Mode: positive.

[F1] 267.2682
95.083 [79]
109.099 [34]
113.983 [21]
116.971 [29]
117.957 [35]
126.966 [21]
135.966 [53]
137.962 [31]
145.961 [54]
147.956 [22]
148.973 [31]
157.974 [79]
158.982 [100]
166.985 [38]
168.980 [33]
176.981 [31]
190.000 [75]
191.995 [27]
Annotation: Best ion formula, uncertain: C18H35O+. A better scan would help confirm this. Some main peaks are unassigned, so the spectrum may be mixed. Eluted at 810 s.

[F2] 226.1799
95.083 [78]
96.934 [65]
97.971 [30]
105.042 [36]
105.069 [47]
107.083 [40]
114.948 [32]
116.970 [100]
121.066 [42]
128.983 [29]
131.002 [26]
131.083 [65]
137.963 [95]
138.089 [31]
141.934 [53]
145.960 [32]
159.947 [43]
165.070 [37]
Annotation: Best ion formula, uncertain: C13H24NO2+. A better scan would help confirm this. Some main peaks are unassigned, so the spectrum may be mixed. Eluted at 777 s.

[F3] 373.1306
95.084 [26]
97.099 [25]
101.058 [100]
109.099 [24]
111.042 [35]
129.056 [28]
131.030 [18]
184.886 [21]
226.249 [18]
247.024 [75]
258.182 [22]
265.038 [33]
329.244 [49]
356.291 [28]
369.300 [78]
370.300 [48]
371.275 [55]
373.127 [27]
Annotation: Low-mass fragments fit 97.099 C7H13+. Eluted at 849 s.

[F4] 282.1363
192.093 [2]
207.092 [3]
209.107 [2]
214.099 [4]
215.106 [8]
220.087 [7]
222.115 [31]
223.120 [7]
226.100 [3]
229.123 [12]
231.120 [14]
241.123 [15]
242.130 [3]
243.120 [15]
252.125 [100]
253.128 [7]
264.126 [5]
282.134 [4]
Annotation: Neutral losses: CH2O to 252.125, C2H4O2 to 222.115. Eluted at 731 s.

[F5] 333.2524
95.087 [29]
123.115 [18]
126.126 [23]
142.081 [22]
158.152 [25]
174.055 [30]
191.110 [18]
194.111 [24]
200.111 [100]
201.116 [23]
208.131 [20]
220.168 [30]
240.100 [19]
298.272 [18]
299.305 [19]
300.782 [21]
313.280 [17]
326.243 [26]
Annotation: Low-mass fragments fit 126.126 C8H16N+. Eluted at 523 s.

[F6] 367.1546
105.032 [10] [C7H5O+]
115.053 [57] [C9H7+]
131.048 [8] [C9H7O+]
143.048 [14] [C10H7O+]
159.044 [15] [C10H7O2+]
178.078 [7]
187.039 [31] [C11H7O3+]
191.085 [84] [C15H11+]
192.089 [12]
193.101 [13] [C15H13+]
202.077 [9]
203.085 [58] [C16H11+]
204.090 [12]
219.080 [100] [C16H11O+]
220.084 [16]
231.081 [22] [C17H11O+]
247.075 [10] [C17H11O2+]
265.086 [31] [C17H13O3+]
Annotation: C22H23O5+; most likely C22H22O5 as [M+H]+. No structure assigned. Eluted at 612 s.

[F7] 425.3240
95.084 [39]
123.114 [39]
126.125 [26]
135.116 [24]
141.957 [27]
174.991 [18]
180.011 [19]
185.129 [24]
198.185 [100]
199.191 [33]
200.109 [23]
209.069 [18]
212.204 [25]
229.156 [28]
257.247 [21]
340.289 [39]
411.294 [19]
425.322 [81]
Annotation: Low-mass fragments fit 126.125 C8H16N+. Eluted at 546 s.

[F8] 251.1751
95.083 [18] [C7H11+]
97.099 [9] [C7H13+]
105.068 [15] [C8H9+]
121.075 [35] [C7H9N2+]
122.083 [37]
123.090 [15] [C7H11N2+]
123.115 [11] [C9H15+]
125.070 [13] [C6H9N2O+]
136.074 [27] [C8H10NO+]
138.078 [10]
139.084 [10] [C7H11N2O+]
142.075 [10]
145.075 [10]
153.101 [100] [C8H13N2O+ (loss of C6H10O)]
154.104 [24]
164.072 [7]
203.086 [9]
236.133 [9]
Annotation: C14H23N2O2+; most likely C14H22N2O2 as [M+H]+. No structure assigned. A better scan would help confirm this. Eluted at 493 s.

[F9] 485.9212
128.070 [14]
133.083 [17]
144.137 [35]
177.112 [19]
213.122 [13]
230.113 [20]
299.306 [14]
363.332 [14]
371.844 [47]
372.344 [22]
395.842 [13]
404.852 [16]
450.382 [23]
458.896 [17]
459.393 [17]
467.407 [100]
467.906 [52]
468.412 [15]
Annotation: Neutral losses: H2O to 467.906. Eluted at 498 s.

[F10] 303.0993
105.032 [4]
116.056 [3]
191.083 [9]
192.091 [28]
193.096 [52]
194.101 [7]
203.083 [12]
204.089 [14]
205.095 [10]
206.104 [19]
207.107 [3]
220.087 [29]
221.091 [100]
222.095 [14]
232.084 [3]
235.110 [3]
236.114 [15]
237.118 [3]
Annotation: Formula candidates: C10H20N2NaO5S+ (score 0.46, explains 100%); C12H19N2O5S+ (score 0.09, explains 95%). Eluted at 561 s.

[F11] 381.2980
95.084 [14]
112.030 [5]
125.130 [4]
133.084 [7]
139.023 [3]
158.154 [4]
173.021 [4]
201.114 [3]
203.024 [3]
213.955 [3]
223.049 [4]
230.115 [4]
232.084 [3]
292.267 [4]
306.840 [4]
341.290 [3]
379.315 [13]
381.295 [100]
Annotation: Best ion formula, uncertain: C21H42NaO4+. A better scan would help confirm this. Eluted at 815 s.

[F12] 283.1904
97.026 [26] [C5H5O2+]
107.084 [19] [C8H11+]
135.079 [33] [C9H11O+]
149.096 [24] [C10H13O+]
151.074 [22] [C9H11O2+]
153.125 [23] [C10H17O+]
157.049 [20] [C7H9O4+]
163.075 [69]
181.084 [28] [C10H13O3+]
191.085 [53]
192.093 [85]
193.097 [20]
195.138 [56] [C12H19O2+ (loss of C4H8O2)]
203.085 [25]
220.088 [100]
221.091 [25]
247.168 [26] [C16H23O2+ (loss of 2 H2O)]
265.180 [53] [C16H25O3+ (loss of H2O)]
Annotation: Best ion formula, uncertain: C16H27O4+. The call may need more than this one scan. Eluted at 687 s.

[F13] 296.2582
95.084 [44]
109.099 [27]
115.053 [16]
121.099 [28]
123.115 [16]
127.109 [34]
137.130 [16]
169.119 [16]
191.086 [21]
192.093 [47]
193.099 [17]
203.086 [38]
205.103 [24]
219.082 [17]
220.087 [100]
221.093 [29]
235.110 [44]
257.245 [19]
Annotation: Best ion formula, uncertain: C18H34NO2+. A better scan would help confirm this. Some main peaks are unassigned, so the spectrum may be mixed. Eluted at 597 s.

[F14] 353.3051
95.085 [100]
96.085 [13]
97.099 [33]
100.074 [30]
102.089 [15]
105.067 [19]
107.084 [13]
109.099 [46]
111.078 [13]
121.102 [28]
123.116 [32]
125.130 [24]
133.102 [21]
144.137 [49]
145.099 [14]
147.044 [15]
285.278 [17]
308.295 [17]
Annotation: Best ion formula, uncertain: C22H41O3+. Eluted at 549 s.

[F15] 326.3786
95.085 [1]
97.100 [1]
109.100 [1]
112.965 [1]
113.081 [1]
140.049 [1]
141.112 [1]
184.205 [1] [C12H26N+]
186.222 [22] [C12H28N+]
187.225 [2]
213.904 [1]
214.151 [1]
217.042 [1]
217.882 [1]
246.753 [1]
282.276 [1]
285.284 [1]
326.377 [100] [precursor]
Annotation: Likely Didecyl-dimethylammonium, CCCCCCCCCC[N+](C)(C)CCCCCCCCCC or a close isomer (C22H48N, [M]+). Likely class: Organonitrogen compounds. Eluted at 713 s.
Chance of each structure for C22H48N [M]+: Didecyl-dimethylammonium, CCCCCCCCCC[N+](C)(C)CCCCCCCCCC: 0.39 | not listed: 0.61

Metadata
Species: Xenorhabdus
MS platform: impact
Preparation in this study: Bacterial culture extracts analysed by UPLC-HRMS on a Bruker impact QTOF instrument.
Title: Xenorhabdus Photorhabdus GoetheUni
